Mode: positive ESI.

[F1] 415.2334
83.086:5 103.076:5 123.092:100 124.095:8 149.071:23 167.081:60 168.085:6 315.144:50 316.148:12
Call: Tentative composition C22H31N4O4+. Eluted at 3.4 min.

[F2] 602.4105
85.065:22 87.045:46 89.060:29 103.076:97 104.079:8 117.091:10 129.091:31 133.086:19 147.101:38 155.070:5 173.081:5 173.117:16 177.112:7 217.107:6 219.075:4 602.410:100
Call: Fragments: 147.101 C7H15O3+, 129.091 C7H13O2+, 103.076 C5H11O2+, 89.060 C4H9O2+, 87.045 C4H7O2+, 85.065 C5H9O+. Tentative composition C28H60NO12+. Eluted at 3.6 min.
Structure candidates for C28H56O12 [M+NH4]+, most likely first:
- C=CCOCCOCCOCCOCCOCCOCCOCCOCCOCCOCCOCCOC(C)C 0.11
- not listed 0.89

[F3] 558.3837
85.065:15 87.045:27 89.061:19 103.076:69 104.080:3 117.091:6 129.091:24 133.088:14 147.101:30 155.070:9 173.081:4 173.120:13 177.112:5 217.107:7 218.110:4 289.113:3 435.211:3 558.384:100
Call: Ion C26H56NO11+, likely [M+NH4]+ of C26H52O11; structure open. This scan alone may not settle the call. Eluted at 3.5 min.
Structure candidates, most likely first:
- COCCOCCOCCOCCOCCOCCOCCOCCOCCCCC(=O)OC(C)(C)C as [M+NH4]+ (in silico) 0.06
- CCCNCCOCCOCCOCCOCCOCCOCCOCCOCCOCCOCCOC as [M+H]+ 0.05
- not listed 0.89

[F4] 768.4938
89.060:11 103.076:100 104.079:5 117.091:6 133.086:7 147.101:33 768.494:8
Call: Assigned ions: 147.101 C7H15O3+, 117.091 C6H13O2+, 103.076 C5H11O2+, 89.060 C4H9O2+. Tentatively COCCOCCOCCOCCOCCOCCOCCOCCOCCOCCOCCOCCOCCOCCOCCOCCOC (C34H70O17, [M+NH4]+). Eluted at 3.4 min.
Structure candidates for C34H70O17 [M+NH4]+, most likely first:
- COCCOCCOCCOCCOCCOCCOCCOCCOCCOCCOCCOCCOCCOCCOCCOCCOC 0.64
- not listed 0.36

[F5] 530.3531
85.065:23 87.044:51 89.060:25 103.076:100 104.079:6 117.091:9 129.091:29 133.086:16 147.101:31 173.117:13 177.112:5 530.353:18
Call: Peaks explained: 103.076 C5H11O2+, 87.044 C4H7O2+. Tentatively C=CCOCCOCCOCCOCCOCCOCCOCCOCCOCCOCCOC (C24H48O11, [M+NH4]+). Eluted at 3.5 min.
Structure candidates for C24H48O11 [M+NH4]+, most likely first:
- C=CCOCCOCCOCCOCCOCCOCCOCCOCCOCCOCCOC 0.52
- C=COCCCOCCOCCOCCOCCOCCOCCOCCOCCOCCOC 0.03
- not listed 0.45

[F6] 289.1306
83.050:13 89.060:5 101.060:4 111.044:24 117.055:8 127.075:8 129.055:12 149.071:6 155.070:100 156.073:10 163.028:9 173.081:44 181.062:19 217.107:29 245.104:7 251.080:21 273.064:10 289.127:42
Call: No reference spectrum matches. Candidate ion formulas, none certain: C14H17N4O3+ 0.19. Small ions: 117.055 C5H9O3+, 89.060 C4H9O2+. Eluted at 3.5 min.

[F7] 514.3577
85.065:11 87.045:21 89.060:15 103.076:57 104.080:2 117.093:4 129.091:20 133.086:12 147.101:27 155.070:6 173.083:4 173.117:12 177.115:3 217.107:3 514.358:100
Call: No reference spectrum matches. No confident formula. Small ions: 89.060 C4H9O2+, 87.045 C4H7O2+. Commonly read as 89.060 (polyethylene glycol unit), though other structures fit. Eluted at 3.4 min.

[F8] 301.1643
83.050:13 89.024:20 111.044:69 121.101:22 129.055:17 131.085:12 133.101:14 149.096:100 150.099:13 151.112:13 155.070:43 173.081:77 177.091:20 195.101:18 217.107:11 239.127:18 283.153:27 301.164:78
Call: Peaks explained: 173.081 C8H13O4+, 149.096 C10H13O+. Tentative composition C15H25O6+. Eluted at 3.5 min.

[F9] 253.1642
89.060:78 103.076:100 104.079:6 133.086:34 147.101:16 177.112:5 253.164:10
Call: Likely 2,5,8,11,14-Pentaoxahexadecan-16-ol, COCCOCCOCCOCCOCCO or a close isomer (C11H24O6, [M+H]+). Likely class: Organooxygen compounds. Eluted at 3.5 min.
Structure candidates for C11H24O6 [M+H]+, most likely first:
- 2,5,8,11,14-Pentaoxahexadecan-16-ol, COCCOCCOCCOCCOCCO 0.48
- not listed 0.52

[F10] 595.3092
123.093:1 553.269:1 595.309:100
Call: The ion is C26H52KO12+. This ion alone may not settle the call. Eluted at 3.6 min.

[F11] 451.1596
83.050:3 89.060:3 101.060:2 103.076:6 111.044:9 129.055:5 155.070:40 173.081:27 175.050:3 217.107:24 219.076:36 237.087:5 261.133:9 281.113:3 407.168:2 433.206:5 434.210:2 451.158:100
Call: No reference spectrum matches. Candidate ion formulas, none certain: C23H23N4O6+ 0.10. Small ions: 89.060 C4H9O2+. Eluted at 3.6 min.

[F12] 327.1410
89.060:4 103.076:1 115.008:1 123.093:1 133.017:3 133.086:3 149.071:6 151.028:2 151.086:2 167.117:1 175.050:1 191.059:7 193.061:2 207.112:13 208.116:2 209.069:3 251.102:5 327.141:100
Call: Reads as calcium adduct ion (CaC14H27N2O2S+). Eluted at 3.5 min.

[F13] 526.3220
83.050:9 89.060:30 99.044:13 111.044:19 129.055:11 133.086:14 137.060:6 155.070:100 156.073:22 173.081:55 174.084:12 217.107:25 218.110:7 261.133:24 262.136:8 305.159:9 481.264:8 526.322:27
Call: Peaks explained: 217.107 C10H17O5+, 173.081 C8H13O4+, 89.060 C4H9O2+. Tentative composition C24H48NO11+. Eluted at 3.4 min.

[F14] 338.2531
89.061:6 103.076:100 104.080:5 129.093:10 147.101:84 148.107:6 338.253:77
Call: Peaks explained: 147.101 C7H15O3+, 129.093 C7H13O2+, 103.076 C5H11O2+, 89.061 C4H9O2+. Tentative composition C16H36NO6+. Eluted at 3.5 min.

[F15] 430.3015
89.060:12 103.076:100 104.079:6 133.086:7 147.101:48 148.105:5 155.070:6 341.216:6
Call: Assigned ions: 341.216 C15H33O8+, 147.101 C7H15O3+, 103.076 C5H11O2+, 89.060 C4H9O2+. Tentative composition C19H44NO9+. Eluted at 3.4 min.

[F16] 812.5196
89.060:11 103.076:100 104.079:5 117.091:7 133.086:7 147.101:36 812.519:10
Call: Fragment formulas: 147.101 C7H15O3+, 117.091 C6H13O2+, 103.076 C5H11O2+, 89.060 C4H9O2+. Tentatively COCCOCCOCCOCCOCCOCCOCCOCCOCCOCCOCCOCCOCCOCCOCCOCCOCCOC (C36H74O18, [M+NH4]+). Likely class: Organooxygen compounds. Eluted at 3.4 min.
Structure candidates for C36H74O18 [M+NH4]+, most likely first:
- COCCOCCOCCOCCOCCOCCOCCOCCOCCOCCOCCOCCOCCOCCOCCOCCOCCOC 0.58
- COCCOCCOCCOCCOCCOCC(COCCOCCOCCOCCOCCOC)OCCOCCOCCOCCOCCOC 0.05
- not listed 0.37

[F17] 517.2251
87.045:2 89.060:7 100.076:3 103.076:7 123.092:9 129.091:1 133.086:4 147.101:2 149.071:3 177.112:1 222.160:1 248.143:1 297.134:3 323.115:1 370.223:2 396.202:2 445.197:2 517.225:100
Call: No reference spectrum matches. No confident formula. Small ions: 89.060 C4H9O2+, 87.045 C4H7O2+. Commonly read as 89.060 (polyethylene glycol unit), though other structures fit. Eluted at 3.4 min.

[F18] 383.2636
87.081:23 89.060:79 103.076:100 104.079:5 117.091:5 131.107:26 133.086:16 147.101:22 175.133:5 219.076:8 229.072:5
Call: Tentatively CCCOCCOCCOCCOCCOCCOCCOCCOC (C18H38O8, [M+H]+). Likely class: Organooxygen compounds. Eluted at 3.5 min.
Structure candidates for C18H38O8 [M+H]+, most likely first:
- CCCOCCOCCOCCOCCOCCOCCOCCOC 0.52
- COCCOCCOCCOCCOCCOCCOCCOC(C)C 0.13
- not listed 0.35

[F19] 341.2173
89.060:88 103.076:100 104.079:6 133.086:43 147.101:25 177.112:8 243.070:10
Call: Fragments: 147.101 C7H15O3+, 103.076 C5H11O2+, 89.060 C4H9O2+. [M+H]+ of C15H32O8; a weak lead is COCCOCCOCCOCCOCCOCCOCCO or something close to it. Likely class: Organooxygen compounds. Eluted at 3.6 min.
Structure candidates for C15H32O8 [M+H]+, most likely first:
- COCCOCCOCCOCCOCCOCCOCCO 0.50
- not listed 0.50

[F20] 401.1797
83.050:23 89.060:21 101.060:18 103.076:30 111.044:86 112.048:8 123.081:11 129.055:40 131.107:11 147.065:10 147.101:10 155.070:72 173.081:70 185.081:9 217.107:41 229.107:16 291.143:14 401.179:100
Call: Reads as magnesium adduct ion (MgC13H33N2O8S+). Eluted at 3.5 min.

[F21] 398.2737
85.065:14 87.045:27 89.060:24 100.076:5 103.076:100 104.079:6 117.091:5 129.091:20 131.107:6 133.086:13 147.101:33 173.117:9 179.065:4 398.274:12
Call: Assigned ions: 147.101 C7H15O3+, 129.091 C7H13O2+, 103.076 C5H11O2+, 89.060 C4H9O2+, 87.045 C4H7O2+, 85.065 C5H9O+. Tentatively C=CCOCCOCCOCCOCCOCCOCCOCCOC (C18H36O8, [M+NH4]+). Eluted at 3.5 min.
Structure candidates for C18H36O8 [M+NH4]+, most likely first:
- C=CCOCCOCCOCCOCCOCCOCCOCCOC 0.68
- not listed 0.32

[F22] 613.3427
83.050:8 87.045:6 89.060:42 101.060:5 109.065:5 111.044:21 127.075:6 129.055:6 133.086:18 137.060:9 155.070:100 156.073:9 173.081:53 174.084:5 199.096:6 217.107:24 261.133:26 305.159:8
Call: Assigned ions: 261.133 C12H21O6+, 217.107 C10H17O5+, 173.081 C8H13O4+, 137.060 C8H9O2+, 111.044 C6H7O2+, 89.060 C4H9O2+. Ion C28H53O14+, likely [M+H]+ of C28H52O14; structure open. Eluted at 3.6 min.

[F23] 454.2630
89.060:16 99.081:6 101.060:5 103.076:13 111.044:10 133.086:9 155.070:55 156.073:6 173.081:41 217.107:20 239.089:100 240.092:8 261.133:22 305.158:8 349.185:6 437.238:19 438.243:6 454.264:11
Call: Peaks explained: 261.133 C12H21O6+, 173.081 C8H13O4+. Ion C20H40NO10+, likely [M+NH4]+ of C20H36O10; structure open. Eluted at 3.5 min.
Structure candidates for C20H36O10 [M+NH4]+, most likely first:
- O=C1CCCCC(=O)OCCOCCOCCOCCOCCOCCOCCO1 (in silico) 0.15
- not listed 0.85

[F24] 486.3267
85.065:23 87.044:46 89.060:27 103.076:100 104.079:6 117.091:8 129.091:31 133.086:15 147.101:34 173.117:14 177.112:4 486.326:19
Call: Assigned ions: 147.101 C7H15O3+, 129.091 C7H13O2+, 103.076 C5H11O2+, 87.044 C4H7O2+. Tentatively C=CCOCCOCCOCCOCCOCCOCCOCCOCCOCCOC (C22H44O10, [M+NH4]+). Likely class: Organooxygen compounds. Eluted at 3.4 min.
Structure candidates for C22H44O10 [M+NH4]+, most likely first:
- C=CCOCCOCCOCCOCCOCCOCCOCCOCCOCCOC 0.61
- not listed 0.39

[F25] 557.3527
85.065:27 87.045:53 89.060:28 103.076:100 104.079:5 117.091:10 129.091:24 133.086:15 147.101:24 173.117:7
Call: Assigned ions: 147.101 C7H15O3+, 129.091 C7H13O2+, 103.076 C5H11O2+, 89.060 C4H9O2+, 87.045 C4H7O2+, 85.065 C5H9O+. Tentatively C=CCOCCOCCOCCOCCOCCOCCOCCOCCOCCOCCOCCOC (C26H52O12, [M+H]+). Likely class: Organooxygen compounds. Eluted at 3.6 min.
Structure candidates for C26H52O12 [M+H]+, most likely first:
- C=CCOCCOCCOCCOCCOCCOCCOCCOCCOCCOCCOCCOC 0.61
- COCCOCCOCCOCCOCCOCCOCCOCCOCCOCCOC1CCCCO1 0.06
- C=COCCCOCCOCCOCCOCCOCCOCCOCCOCCOCCOCCOC 0.03
- not listed 0.30

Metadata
Species: Homo sapiens
MS platform: Q Exactive
Preparation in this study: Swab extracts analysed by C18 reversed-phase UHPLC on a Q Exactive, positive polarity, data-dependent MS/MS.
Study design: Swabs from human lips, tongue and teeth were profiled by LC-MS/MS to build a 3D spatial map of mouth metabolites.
Method: C18 RP-UHPLC, Q Exactive, positive mode
Material: mouth swab
Dataset: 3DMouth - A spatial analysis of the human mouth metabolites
Keywords: Human, Swab, Mouth, Teeth
